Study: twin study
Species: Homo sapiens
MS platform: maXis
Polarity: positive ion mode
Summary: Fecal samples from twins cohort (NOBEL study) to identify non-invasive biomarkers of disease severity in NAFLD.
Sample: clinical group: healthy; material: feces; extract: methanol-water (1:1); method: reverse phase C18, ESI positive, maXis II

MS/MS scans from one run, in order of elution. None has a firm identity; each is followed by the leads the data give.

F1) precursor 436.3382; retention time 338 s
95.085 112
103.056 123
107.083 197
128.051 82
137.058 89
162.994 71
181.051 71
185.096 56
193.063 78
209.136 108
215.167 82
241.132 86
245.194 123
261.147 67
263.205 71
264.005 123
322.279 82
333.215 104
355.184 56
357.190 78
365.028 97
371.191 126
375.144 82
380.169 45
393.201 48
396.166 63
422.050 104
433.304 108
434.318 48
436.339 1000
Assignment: Ion formula C24H47NNaO4+; adduct and structure open. This ion alone may not settle the call.

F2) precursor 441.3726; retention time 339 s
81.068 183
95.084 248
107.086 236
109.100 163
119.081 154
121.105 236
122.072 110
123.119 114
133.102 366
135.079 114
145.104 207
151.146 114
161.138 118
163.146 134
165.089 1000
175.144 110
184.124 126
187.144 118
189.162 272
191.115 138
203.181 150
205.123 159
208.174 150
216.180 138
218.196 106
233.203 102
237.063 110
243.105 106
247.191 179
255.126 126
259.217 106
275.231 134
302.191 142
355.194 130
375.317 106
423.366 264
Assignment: Ion formula C30H49O2+; adduct and structure open. Some main peaks are unassigned, so the spectrum may be mixed.

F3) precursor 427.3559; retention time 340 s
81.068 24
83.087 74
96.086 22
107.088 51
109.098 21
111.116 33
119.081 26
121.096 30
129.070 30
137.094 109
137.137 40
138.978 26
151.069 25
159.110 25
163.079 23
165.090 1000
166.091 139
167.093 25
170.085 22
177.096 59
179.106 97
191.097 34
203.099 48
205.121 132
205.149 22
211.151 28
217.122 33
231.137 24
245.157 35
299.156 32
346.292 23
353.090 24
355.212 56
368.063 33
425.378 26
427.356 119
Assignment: Likely formula C29H46O2 ([M+H]+, ion C29H47O2+). This scan alone may not settle the call. (p = 0.75).
Peak assignments: 165.090 C10H13O2+ | 179.106 C11H15O2+ | 205.121 C13H17O2+ | 427.356 C29H47O2+ (precursor)
Structure candidates for C29H46O2 [M+H]+, most likely first: CC(C)=CCCC(C)=CCCC(C)CCCC1(C)CCc2c(C)c(O)c(C)c(C)c2O1 0.12 | Cc1c(C)c2c(c(C)c1O)CCC(C)(CCCC(C)CC=CC(C)C=CCC(C)C)O2 0.05 | none of these 0.83

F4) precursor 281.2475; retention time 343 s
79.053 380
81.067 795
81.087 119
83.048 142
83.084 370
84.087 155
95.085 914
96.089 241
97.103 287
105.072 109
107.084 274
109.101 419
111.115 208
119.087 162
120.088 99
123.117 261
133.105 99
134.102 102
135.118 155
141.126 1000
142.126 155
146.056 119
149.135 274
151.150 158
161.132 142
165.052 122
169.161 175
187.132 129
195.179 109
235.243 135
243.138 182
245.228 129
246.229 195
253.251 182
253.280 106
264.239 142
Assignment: Ion formula C18H33O2+; adduct and structure open.

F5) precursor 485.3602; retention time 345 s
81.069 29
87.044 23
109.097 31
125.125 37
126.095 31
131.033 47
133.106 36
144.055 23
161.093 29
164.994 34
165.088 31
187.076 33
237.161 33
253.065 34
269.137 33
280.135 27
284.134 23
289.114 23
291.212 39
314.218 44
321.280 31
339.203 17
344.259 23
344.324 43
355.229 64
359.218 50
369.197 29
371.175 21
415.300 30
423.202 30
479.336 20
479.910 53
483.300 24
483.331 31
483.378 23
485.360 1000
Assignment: Tentative composition C29H50NaO4+. This ion alone may not settle the call.

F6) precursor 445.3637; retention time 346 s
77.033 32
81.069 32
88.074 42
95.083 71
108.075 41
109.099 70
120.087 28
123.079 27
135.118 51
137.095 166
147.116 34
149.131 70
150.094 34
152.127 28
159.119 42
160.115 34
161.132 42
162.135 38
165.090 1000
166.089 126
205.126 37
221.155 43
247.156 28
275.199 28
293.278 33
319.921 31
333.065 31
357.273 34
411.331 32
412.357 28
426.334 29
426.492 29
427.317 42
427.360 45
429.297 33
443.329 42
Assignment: Likely formula C29H48O3 ([M+H]+, ion C29H49O3+). Class: Prenol lipids. This scan alone may not settle the call. (p = 0.81).
Peak assignments: 137.095 C9H13O+ | 161.132 C12H17+ | 165.090 C10H13O2+
Structure candidates for C29H48O3 [M+H]+, most likely first: Cc1c(C)c2c(c(C)c1O)CCC(C)(CCCC(C)CCCC(C)CCCC(C)C=O)O2 (in silico) 0.07 | Cc1c(C)c2c(c(C)c1O)CCC(C)(CCCC(C)CCCC(C)CCCC1(C)CO1)O2 (in silico) 0.03 | Cc1c(C)c2c(c(C)c1O)CC(=O)C(C)(CCCC(C)CCCC(C)CCCC(C)C)O2 0.03 | none of these 0.87

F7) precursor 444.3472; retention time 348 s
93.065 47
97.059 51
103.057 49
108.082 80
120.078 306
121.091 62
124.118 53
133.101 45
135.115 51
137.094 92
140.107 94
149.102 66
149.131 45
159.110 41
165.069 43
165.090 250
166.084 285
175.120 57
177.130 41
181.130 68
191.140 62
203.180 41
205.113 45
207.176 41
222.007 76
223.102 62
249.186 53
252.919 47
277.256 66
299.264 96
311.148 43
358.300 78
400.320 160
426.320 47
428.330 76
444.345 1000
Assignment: Tentative composition C28H46NO3+. This scan alone may not settle the call.

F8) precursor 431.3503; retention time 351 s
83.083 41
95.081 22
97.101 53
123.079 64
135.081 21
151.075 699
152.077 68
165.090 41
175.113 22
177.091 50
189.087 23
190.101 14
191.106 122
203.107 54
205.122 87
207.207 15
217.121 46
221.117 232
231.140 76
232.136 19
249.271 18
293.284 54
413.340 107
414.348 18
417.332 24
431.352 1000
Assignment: Likely formula C28H46O3 ([M+H]+, ion C28H47O3+). Class: Prenol lipids. (p = 0.84).
Peak assignments: 97.101 C7H13+ | 151.075 C9H11O2+ | 165.090 C10H13O2+ | 177.091 C11H13O2+ | 191.106 C12H15O2+ | 203.107 C13H15O2+ | 205.122 C13H17O2+ | 217.121 C14H17O2+ | 221.117 C13H17O3+ | 293.284 C20H37O+ (C8H10O2 lost) | 413.340 C28H45O2+ (H2O lost) | 431.352 C28H47O3+ (precursor)
Structure candidates for C28H46O3 [M+H]+, most likely first: Cc1c(O)cc2c(c1C)OC(C)(C(=O)CCC(C)CCCC(C)CCCC(C)C)CC2 (in silico) 0.08 | Cc1c(O)cc2c(c1C)OC(C)(CCCC(C)CCCC(C)CCCC(C)C)CC2=O 0.04 | none of these 0.88

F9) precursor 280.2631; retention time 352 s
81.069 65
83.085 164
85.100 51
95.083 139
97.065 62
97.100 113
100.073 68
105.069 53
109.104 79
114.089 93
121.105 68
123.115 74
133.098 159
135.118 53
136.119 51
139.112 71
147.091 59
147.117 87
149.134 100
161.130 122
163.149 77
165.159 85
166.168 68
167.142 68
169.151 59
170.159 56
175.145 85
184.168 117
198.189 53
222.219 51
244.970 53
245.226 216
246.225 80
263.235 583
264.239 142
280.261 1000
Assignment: Tentatively the lipid FA 18:2 amide (C18H33NO, [M+H]+).

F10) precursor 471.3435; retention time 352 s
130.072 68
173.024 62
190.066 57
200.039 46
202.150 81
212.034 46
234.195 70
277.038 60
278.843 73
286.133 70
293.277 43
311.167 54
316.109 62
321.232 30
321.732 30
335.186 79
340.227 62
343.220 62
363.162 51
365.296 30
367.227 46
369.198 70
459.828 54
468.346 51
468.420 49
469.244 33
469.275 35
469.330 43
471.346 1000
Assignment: Tentative composition C30H47O4+. This scan alone may not settle the call.

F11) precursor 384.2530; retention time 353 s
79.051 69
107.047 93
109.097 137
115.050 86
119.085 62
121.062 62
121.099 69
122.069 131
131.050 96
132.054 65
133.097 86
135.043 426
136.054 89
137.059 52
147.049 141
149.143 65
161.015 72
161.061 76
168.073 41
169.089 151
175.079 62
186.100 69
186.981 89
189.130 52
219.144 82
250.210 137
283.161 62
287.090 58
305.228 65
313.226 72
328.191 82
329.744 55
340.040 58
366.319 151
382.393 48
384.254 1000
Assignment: Ion formula C24H34NO3+; adduct and structure open. This scan alone may not settle the call.

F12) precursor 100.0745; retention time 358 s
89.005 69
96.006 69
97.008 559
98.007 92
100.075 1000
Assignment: Tentative composition C5H10NO+.

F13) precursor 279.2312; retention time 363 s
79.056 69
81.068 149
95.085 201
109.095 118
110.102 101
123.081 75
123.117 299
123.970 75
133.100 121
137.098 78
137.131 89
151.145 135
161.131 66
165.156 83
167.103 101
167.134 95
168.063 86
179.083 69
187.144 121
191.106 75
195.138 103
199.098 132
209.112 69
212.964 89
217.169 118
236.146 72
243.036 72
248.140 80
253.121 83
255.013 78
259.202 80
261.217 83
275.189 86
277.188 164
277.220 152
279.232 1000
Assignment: Ion formula C18H31O2+; adduct and structure open.

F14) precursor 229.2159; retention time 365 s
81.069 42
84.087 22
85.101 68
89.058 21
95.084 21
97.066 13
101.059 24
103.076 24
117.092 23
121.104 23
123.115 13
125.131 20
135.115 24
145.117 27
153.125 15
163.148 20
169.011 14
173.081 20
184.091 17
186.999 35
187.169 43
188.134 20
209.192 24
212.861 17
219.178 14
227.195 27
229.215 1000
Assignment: Likely formula C14H28O2 ([M+H]+, ion C14H29O2+).

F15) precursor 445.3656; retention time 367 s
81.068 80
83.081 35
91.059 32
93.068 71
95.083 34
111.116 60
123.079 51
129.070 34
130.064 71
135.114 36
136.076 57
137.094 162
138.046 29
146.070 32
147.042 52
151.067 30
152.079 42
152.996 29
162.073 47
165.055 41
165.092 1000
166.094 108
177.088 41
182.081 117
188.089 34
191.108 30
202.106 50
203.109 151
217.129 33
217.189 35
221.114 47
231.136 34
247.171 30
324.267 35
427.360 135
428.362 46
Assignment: Tentative composition C29H49O3+. This scan alone may not settle the call.

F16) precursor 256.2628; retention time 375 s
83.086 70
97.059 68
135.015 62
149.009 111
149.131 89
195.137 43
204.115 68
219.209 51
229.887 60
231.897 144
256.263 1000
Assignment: Tentative composition C16H34NO+. Possibly formed in the source.
